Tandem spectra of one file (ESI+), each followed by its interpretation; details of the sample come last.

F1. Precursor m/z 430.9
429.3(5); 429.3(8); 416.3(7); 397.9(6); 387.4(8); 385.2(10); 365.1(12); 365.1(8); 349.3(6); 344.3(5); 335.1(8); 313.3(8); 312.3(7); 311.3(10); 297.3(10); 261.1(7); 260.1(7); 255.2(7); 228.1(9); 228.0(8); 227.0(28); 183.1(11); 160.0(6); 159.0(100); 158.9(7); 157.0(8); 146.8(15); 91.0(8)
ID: Reads as inorganic or metal-containing ion. This scan alone may not settle the call. Confidence 0.77. It comes off at 10.9 min.

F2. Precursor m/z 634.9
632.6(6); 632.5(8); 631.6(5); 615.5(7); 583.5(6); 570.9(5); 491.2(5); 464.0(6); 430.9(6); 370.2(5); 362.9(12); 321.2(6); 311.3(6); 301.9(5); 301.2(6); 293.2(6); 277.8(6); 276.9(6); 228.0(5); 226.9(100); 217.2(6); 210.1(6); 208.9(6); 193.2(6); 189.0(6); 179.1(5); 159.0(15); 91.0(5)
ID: Reads as inorganic or metal-containing ion. Confidence 0.65. It comes off at 10.8 min.

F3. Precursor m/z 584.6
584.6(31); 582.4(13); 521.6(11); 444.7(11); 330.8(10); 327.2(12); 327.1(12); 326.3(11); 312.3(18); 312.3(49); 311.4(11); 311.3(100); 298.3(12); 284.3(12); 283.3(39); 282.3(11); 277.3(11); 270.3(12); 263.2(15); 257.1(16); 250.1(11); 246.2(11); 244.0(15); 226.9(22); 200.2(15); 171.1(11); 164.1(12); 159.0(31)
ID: Ion formula probably C36H74NO4+. It comes off at 10.4 min.

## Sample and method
Species named by the depositors: Bryozoan and Tunicates
MS platform: maXis
Preparation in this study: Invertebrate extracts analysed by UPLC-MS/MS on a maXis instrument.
Study design: Extracts of bryozoan and tunicate invertebrates from a reef were profiled by UPLC-MS/MS for molecular networking.
Sample: method: UPLC-MS/MS, maXis; material: invertebrate extract (bryozoan or tunicate)
Dataset: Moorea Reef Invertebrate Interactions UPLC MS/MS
